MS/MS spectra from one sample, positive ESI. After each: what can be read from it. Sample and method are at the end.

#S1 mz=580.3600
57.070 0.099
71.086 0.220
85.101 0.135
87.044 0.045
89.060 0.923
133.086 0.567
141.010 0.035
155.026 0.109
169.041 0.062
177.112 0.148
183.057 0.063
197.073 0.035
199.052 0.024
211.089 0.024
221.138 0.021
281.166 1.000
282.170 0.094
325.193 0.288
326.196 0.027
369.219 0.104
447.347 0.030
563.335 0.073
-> Ion C29H55ClNO8+, likely [M+NH4]+ of C29H51ClO8; structure open. RT = 294 s.
Peaks: 57.070: C4H9+ | 71.086: C5H11+ | 85.101: C6H13+ | 87.044: C4H7O2+ | 155.026: C8H8ClO+ | 169.041: C9H10ClO+ | 183.057: C10H12ClO+ | 281.166: C17H26ClO+ | 563.335: C29H52ClO8+ (loss of NH3)
Candidates for C29H51ClO8 [M+NH4]+, with the chance of each: 16% CCCCCCCCCc1ccc(OCCOCCOCCOCCOCCOCCOCCO)c(Cl)c1 (in silico) | 84% not listed

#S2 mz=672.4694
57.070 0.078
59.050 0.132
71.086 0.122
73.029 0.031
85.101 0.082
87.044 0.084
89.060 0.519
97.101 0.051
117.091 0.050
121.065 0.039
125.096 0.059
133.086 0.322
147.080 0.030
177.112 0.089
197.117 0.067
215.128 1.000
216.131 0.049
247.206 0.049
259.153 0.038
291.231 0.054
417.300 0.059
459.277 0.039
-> Best ion formula, uncertain: C36H66NO10+. This scan alone may not settle the call. RT = 316 s.
Peaks: 57.070: C4H9+ | 59.050: C3H7O+ | 71.086: C5H11+ | 85.101: C6H13+ | 87.044: C4H7O2+ | 97.101: C7H13+ | 117.091: C6H13O2+ | 125.096: C8H13O+ | 197.117: C11H17O3+ | 215.128: C11H19O4+ | 247.206: C17H27O+ | 291.231: C19H31O2+

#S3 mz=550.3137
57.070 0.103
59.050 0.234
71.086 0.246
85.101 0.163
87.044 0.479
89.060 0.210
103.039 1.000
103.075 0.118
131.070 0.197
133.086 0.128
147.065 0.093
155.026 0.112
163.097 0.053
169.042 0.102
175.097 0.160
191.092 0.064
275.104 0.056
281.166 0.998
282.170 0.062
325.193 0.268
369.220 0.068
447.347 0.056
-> Tentative formulas, best first: C26H49NO9P+ (score 0.85, explains 97%). If C26H49NO9P+: peaks explained: 369.220 C20H34O4P+, 325.193 C18H30O3P+, 275.104 C12H20O5P+, 191.092 C8H15O5+, 175.097 C8H15O4+, 163.097 C7H15O4+, 147.065 C6H11O4+, 133.086 C6H13O3+, 131.070 C6H11O3+, 103.075 C5H11O2+, 103.039 C4H7O3+, 89.060 C4H9O2+, 87.044 C4H7O2+, 85.101 C6H13+, 71.086 C5H11+, 59.050 C3H7O+, 57.070 C4H9+. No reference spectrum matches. RT = 295 s

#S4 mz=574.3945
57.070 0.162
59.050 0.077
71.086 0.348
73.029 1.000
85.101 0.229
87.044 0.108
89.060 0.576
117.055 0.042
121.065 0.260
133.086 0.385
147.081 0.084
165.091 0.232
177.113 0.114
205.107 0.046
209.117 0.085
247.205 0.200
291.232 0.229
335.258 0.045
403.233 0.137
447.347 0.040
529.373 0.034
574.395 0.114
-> Tentatively CCCCCCCCCc1ccc(OCCOCCOCCOCCOCCOCCOCCC(=O)O)cc1 or a related isomer (C30H52O9, [M+NH4]+). RT = 304 s.
Peaks: 57.070: C4H9+ | 59.050: C3H7O+ | 71.086: C5H11+ | 73.029: C3H5O2+ | 85.101: C6H13+ | 87.044: C4H7O2+ | 89.060: C4H9O2+ | 117.055: C5H9O3+ | 121.065: C8H9O+ | 133.086: C6H13O3+ | 147.081: C10H11O+ | 165.091: C10H13O2+ | 177.113: C8H17O4+ | 205.107: C9H17O5+ | 209.117: C12H17O3+ | 247.205: C17H27O+ | 291.232: C19H31O2+ | 335.258: C21H35O3+ | 403.233: C20H35O8+ | 574.395: C30H56NO9+ precursor
Candidates for C30H52O9 [M+NH4]+, with the chance of each: 21% CCCCCCCCCc1ccc(OCCOCCOCCOCCOCCOCCOCCC(=O)O)cc1 | 5% CCCCCCCCCc1ccc(OCCOCCOCCOCCOCCOCCOCCOC=O)cc1 (in silico) | 74% not listed

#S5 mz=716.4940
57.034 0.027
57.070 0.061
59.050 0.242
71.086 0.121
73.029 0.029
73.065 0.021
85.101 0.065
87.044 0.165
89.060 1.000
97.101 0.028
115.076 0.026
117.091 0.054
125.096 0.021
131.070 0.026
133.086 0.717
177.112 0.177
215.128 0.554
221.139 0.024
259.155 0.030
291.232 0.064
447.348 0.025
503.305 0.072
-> Best ion formula, uncertain: C38H70NO11+. This scan alone may not settle the call. RT = 316 s.
Peaks: 57.070: C4H9+ | 59.050: C3H7O+ | 71.086: C5H11+ | 85.101: C6H13+ | 87.044: C4H7O2+ | 117.091: C6H13O2+ | 215.128: C11H19O4+ | 291.232: C19H31O2+
Candidates for C38H66O11 [M+NH4]+, with the chance of each: 11% CC(C)C1=CC2=CCC3C(C)(C(=O)OCCOCCOCCOCCOCCOCCOCCOCCOCCO)CCCC3(C)C2CC1 (in silico) | 89% not listed

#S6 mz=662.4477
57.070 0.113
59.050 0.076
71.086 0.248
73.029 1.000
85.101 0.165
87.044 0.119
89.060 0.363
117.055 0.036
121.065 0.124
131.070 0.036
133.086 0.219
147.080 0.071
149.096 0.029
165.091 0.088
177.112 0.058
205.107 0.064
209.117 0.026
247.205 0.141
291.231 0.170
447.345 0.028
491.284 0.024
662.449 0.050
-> Ion C34H64NO11+, likely [M+NH4]+ of C34H60O11; structure open. RT = 302 s.
Peaks: 57.070: C4H9+ | 59.050: C3H7O+ | 71.086: C5H11+ | 73.029: C3H5O2+ | 85.101: C6H13+ | 87.044: C4H7O2+ | 89.060: C4H9O2+ | 121.065: C8H9O+ | 133.086: C6H13O3+ | 147.080: C10H11O+ | 165.091: C10H13O2+ | 177.112: C8H17O4+ | 205.107: C9H17O5+ | 247.205: C17H27O+ | 291.231: C19H31O2+ | 662.449: C34H64NO11+ precursor
Candidates for C34H60O11 [M+NH4]+, with the chance of each: 18% CCCCCCCCCc1ccc(OCCOCCOCCOCCOCCOCCOCCOCCOCCOC=O)cc1 (in silico) | 4% CCCCCCCCCc1ccc(OCCOCCOCCOCCOCCOCCOCCOCCOCCC(=O)O)cc1 | 78% not listed

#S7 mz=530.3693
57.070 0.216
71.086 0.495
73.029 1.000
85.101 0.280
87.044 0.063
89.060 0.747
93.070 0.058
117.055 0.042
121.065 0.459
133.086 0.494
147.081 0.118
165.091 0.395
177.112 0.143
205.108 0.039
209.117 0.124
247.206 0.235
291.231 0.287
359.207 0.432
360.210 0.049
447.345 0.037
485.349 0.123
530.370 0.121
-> Tentatively CCCCCCCCc1ccc(OCCOCCOCCOCCOCCOCCOCC=O)cc1 or a related isomer (C28H48O8, [M+NH4]+). RT = 306 s.
Peaks: 57.070: C4H9+ | 71.086: C5H11+ | 73.029: C3H5O2+ | 85.101: C6H13+ | 87.044: C4H7O2+ | 93.070: C7H9+ | 117.055: C5H9O3+ | 121.065: C8H9O+ | 147.081: C10H11O+ | 165.091: C10H13O2+ | 209.117: C12H17O3+ | 247.206: C17H27O+ | 291.231: C19H31O2+ | 359.207: C18H31O7+ | 485.349: C27H49O7+ (loss of CH3NO) | 530.370: C28H52NO8+ precursor

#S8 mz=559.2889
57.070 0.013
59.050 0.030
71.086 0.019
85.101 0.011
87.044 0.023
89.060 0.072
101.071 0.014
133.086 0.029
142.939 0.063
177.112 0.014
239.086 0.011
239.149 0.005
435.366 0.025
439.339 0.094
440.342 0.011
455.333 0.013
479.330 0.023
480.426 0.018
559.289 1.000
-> Small ions: 133.086 C6H13O3+, 101.071 C4H9N2O+, 89.060 C4H9O2+, 87.044 C4H7O2+, 85.101 C6H13+, 71.086 C5H11+, 59.050 C3H7O+, 57.070 C4H9+. Often a marker: 133.086 (polyethylene glycol unit), 89.060 (polyethylene glycol unit); isomers are possible. No confident formula. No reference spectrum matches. RT = 318 s

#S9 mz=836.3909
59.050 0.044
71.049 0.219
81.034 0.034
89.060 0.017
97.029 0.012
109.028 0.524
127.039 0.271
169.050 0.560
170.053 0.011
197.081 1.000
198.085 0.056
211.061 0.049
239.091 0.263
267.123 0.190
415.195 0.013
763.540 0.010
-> Small ions: 127.039 C6H7O3+, 109.028 C6H5O2+, 71.049 C4H7O+. No confident formula. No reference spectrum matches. RT = 312 s

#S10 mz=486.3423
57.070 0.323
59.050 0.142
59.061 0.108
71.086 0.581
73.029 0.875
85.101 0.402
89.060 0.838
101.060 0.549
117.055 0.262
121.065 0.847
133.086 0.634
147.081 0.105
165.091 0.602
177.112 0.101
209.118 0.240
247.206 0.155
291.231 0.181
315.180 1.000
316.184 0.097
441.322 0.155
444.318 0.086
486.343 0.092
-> Ion C26H48NO7+, likely [M+NH4]+ of C26H44O7; structure open. RT = 310 s.
Peaks: 57.070: C4H9+ | 59.050: C3H7O+ | 71.086: C5H11+ | 73.029: C3H5O2+ | 85.101: C6H13+ | 101.060: C5H9O2+ | 117.055: C5H9O3+ | 121.065: C8H9O+ | 147.081: C10H11O+ | 165.091: C10H13O2+ | 209.118: C12H17O3+ | 247.206: C17H27O+ | 291.231: C19H31O2+ | 315.180: C16H27O6+ | 441.322: C25H45O6+ (loss of CH3NO) | 486.343: C26H48NO7+ precursor

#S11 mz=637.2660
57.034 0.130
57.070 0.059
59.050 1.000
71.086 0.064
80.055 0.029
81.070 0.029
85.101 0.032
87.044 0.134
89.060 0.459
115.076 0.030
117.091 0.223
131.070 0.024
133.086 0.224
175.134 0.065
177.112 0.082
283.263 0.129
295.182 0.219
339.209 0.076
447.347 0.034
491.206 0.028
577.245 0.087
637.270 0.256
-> Small ions: 117.091 C6H13O2+, 89.060 C4H9O2+, 87.044 C4H7O2+, 71.086 C5H11+, 59.050 C3H7O+, 57.070 C4H9+, 57.034 C3H5O+. Often a marker: 89.060 (polyethylene glycol unit); isomers are possible. No confident formula. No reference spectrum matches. RT = 303 s

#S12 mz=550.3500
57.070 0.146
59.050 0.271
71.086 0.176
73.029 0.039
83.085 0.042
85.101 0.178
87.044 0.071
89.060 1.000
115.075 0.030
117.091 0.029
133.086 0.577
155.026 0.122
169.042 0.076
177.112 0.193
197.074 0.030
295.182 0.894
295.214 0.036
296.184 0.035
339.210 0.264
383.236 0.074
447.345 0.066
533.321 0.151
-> Best ion formula, uncertain: C27H53NO8P+. RT = 305 s.
Peaks: 57.070: C4H9+ | 59.050: C3H7O+ | 71.086: C5H11+ | 83.085: C6H11+ | 85.101: C6H13+ | 87.044: C4H7O2+

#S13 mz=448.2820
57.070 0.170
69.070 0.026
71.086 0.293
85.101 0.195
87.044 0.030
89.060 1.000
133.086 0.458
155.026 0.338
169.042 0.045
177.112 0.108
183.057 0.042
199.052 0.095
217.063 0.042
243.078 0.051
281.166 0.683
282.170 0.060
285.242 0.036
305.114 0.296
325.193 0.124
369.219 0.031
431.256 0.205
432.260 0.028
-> Ion C23H43ClNO5+, likely [M+NH4]+ of C23H39ClO5; structure open. RT = 296 s.
Peaks: 57.070: C4H9+ | 71.086: C5H11+ | 85.101: C6H13+ | 155.026: C8H8ClO+ | 169.042: C9H10ClO+ | 183.057: C10H12ClO+ | 199.052: C10H12ClO2+ | 217.063: C10H14ClO3+ | 243.078: C12H16ClO3+ | 305.114: C14H22ClO5+ | 431.256: C23H40ClO5+ (loss of NH3)

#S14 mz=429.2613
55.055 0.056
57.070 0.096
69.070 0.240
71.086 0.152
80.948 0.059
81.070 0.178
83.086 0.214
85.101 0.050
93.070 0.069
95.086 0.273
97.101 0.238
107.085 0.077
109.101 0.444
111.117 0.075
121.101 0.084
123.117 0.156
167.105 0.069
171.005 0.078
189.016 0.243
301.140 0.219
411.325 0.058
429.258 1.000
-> Small ions: 123.117 C9H15+, 121.101 C9H13+, 111.117 C8H15+, 109.101 C8H13+, 107.085 C8H11+, 97.101 C7H13+, 95.086 C7H11+, 93.070 C7H9+, 85.101 C6H13+, 83.086 C6H11+, 81.070 C6H9+, 71.086 C5H11+, 69.070 C5H9+, 57.070 C4H9+, 55.055 C4H7+. Tentative formulas, best first: C19H42O8P+ (score 0.21, explains 90%); C24H38NaO5+ (score 0.09, explains 94%). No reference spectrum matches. RT = 316 s

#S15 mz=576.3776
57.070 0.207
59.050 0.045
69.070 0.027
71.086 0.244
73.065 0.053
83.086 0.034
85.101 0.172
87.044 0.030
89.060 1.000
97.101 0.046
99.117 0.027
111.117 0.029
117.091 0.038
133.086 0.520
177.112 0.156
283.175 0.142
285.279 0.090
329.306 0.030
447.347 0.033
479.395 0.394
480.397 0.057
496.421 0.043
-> Tentatively CCCCCCCCCCCCCCOCCOCCOCCOCCOCCOCCOS(=O)(=O)O or a related isomer (C26H54O10S, [M+NH4]+). RT = 319 s.
Peaks: 57.070: C4H9+ | 59.050: C3H7O+ | 71.086: C5H11+ | 73.065: C4H9O+ | 85.101: C6H13+ | 89.060: C4H9O2+ | 97.101: C7H13+ | 133.086: C6H13O3+ | 177.112: C8H17O4+ | 283.175: C12H27O7+ | 285.279: C18H37O2+ | 479.395: C26H55O7+ (loss of H3NO3S)
Candidates for C26H54O10S [M+NH4]+, with the chance of each: 53% CCCCCCCCCCCCCCOCCOCCOCCOCCOCCOCCOS(=O)(=O)O | 47% not listed

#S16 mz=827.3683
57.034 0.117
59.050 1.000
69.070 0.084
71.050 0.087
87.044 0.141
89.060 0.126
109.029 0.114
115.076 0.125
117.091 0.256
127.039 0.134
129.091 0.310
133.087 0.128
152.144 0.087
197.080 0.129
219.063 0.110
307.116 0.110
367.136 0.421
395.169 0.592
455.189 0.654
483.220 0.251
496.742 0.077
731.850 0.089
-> Small ions: 152.144 C10H18N+, 133.087 C6H13O3+, 129.091 C7H13O2+, 117.091 C6H13O2+, 115.076 C6H11O2+, 109.029 C6H5O2+, 89.060 C4H9O2+, 87.044 C4H7O2+, 71.050 C4H7O+, 69.070 C5H9+, 59.050 C3H7O+, 57.034 C3H5O+. No confident formula. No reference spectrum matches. RT = 315 s

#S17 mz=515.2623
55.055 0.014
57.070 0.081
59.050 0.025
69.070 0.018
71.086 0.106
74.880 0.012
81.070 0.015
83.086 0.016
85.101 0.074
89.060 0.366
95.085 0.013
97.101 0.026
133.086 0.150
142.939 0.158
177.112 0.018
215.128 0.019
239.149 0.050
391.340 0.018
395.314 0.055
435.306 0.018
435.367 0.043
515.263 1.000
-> Small ions: 133.086 C6H13O3+, 97.101 C7H13+, 89.060 C4H9O2+, 85.101 C6H13+, 71.086 C5H11+, 69.070 C5H9+, 59.050 C3H7O+, 57.070 C4H9+. Often a marker: 133.086 (polyethylene glycol unit), 89.060 (polyethylene glycol unit); isomers are possible. No confident formula. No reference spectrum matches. RT = 315 s

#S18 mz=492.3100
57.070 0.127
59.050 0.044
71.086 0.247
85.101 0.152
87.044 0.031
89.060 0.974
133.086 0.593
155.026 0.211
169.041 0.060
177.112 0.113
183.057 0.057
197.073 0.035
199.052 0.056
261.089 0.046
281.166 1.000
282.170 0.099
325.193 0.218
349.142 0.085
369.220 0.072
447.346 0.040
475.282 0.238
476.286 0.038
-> Ion formula C31H42NO4+; adduct and structure open. This scan alone may not settle the call. RT = 296 s.
Peaks: 57.070: C4H9+ | 59.050: C3H7O+ | 71.086: C5H11+ | 85.101: C6H13+ | 475.282: C31H39O4+ (loss of NH3)

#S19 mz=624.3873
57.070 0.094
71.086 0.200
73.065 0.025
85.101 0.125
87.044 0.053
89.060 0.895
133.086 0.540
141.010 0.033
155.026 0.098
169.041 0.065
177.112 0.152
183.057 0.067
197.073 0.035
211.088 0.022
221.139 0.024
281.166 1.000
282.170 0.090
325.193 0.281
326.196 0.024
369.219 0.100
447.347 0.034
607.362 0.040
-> Tentative formulas, best first: C30H59NO10P+ (score 0.86, explains 96%). If C30H59NO10P+: assigned ions: 607.362 C30H56O10P+, 325.193 C18H30O3P+, 177.112 C8H17O4+, 133.086 C6H13O3+, 89.060 C4H9O2+, 87.044 C4H7O2+, 85.101 C6H13+, 71.086 C5H11+, 57.070 C4H9+. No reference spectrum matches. RT = 293 s

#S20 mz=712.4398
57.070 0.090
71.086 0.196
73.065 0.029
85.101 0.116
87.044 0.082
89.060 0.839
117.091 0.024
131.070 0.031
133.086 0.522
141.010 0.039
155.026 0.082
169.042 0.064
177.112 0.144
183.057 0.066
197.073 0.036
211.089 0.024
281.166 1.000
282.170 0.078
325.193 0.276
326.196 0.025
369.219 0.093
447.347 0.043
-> Tentative formulas, best first: C34H67NO12P+ (score 0.69, explains 100%). If C34H67NO12P+: peaks explained: 369.219 C20H34O4P+, 325.193 C18H30O3P+, 177.112 C8H17O4+, 133.086 C6H13O3+, 89.060 C4H9O2+, 87.044 C4H7O2+, 85.101 C6H13+, 71.086 C5H11+, 57.070 C4H9+. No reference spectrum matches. RT = 291 s

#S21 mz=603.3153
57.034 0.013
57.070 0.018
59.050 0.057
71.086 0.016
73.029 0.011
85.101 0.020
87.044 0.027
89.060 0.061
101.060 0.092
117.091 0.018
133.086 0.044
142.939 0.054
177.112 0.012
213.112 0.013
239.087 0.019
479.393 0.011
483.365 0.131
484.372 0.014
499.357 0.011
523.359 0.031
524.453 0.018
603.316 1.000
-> Neutral losses: SO3 to 523.359. Small ions: 101.060 C5H9O2+, 89.060 C4H9O2+, 87.044 C4H7O2+, 85.101 C6H13+, 73.029 C3H5O2+, 71.086 C5H11+, 59.050 C3H7O+, 57.070 C4H9+, 57.034 C3H5O+. Often a marker: 89.060 (polyethylene glycol unit); isomers are possible. No confident formula. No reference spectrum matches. RT = 319 s

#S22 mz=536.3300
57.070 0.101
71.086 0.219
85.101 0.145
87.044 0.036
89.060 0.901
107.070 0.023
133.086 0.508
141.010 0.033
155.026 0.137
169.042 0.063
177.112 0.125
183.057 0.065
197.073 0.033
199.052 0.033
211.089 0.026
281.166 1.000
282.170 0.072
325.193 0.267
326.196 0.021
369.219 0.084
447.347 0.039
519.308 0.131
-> Best ion formula, uncertain: C24H52NNaO8P+. Another ion of the same compound would help confirm this. RT = 295 s.
Peaks: 57.070: C4H9+ | 71.086: C5H11+ | 85.101: C6H13+ | 89.060: C4H9O2+ | 133.086: C6H13O3+ | 177.112: C8H17O4+ | 519.308: C24H49NaO8P+ (loss of NH3)

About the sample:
Source given for the study: environmental samples
Mass spectrometer: Q Exactive
Preparation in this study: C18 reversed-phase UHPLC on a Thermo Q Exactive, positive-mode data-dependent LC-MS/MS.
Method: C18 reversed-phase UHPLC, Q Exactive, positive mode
Title: EMP 500 Metabolomics
